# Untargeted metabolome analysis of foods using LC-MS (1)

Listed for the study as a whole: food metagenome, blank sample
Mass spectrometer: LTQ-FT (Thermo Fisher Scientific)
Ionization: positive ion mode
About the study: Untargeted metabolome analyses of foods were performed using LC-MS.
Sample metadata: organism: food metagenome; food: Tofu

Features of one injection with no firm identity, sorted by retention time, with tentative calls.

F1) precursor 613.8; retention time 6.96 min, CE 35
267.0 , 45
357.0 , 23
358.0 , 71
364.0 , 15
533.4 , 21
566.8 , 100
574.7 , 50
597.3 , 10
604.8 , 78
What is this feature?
Reads as inorganic or metal-containing ion. The spectrum may be mixed.

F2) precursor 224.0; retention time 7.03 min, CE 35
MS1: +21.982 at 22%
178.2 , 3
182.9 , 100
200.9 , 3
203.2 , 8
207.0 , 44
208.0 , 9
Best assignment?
Reads as inorganic or metal-containing ion. This scan alone may not settle the call.

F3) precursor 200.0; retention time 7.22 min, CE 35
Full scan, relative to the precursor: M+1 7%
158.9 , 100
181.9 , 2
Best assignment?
Reads as inorganic or metal-containing ion. This scan alone may not settle the call.

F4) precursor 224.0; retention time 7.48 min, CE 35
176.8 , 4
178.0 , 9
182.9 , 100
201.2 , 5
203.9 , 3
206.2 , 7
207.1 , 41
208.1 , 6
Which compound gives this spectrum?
Reads as inorganic or metal-containing ion. This scan alone may not settle the call. The spectrum may be mixed.

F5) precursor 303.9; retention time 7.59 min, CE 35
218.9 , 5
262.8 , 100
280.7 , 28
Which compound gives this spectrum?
Reads as inorganic or metal-containing ion. The spectrum may be mixed.

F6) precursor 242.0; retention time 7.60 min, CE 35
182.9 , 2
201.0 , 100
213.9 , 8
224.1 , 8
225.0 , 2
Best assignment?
Reads as inorganic or metal-containing ion.

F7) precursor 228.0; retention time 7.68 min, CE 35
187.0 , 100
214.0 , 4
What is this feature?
Reads as inorganic or metal-containing ion. This scan alone may not settle the call.

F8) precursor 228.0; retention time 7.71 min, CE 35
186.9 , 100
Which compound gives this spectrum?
Reads as inorganic or metal-containing ion. This scan alone may not settle the call.

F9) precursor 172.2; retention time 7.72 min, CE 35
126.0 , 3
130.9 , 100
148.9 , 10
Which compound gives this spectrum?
Tentative composition C10H22NO+.

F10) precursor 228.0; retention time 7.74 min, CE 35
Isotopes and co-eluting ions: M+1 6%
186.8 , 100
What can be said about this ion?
Reads as inorganic or metal-containing ion. This scan alone may not settle the call.

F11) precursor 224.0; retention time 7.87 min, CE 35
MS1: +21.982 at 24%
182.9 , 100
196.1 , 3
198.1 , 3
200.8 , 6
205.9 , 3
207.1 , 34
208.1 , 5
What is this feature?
Reads as inorganic or metal-containing ion. This scan alone may not settle the call.

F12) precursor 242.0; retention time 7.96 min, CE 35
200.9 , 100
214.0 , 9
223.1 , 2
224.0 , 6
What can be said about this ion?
Reads as inorganic or metal-containing ion.

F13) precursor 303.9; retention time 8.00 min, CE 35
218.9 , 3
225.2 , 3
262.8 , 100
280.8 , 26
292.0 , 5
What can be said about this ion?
Reads as inorganic or metal-containing ion. The spectrum may be mixed.

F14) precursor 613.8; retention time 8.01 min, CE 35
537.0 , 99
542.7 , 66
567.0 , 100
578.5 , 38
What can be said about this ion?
Reads as inorganic or metal-containing ion. The spectrum may be mixed.

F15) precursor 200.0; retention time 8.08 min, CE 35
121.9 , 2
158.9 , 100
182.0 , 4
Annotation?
Reads as inorganic or metal-containing ion.
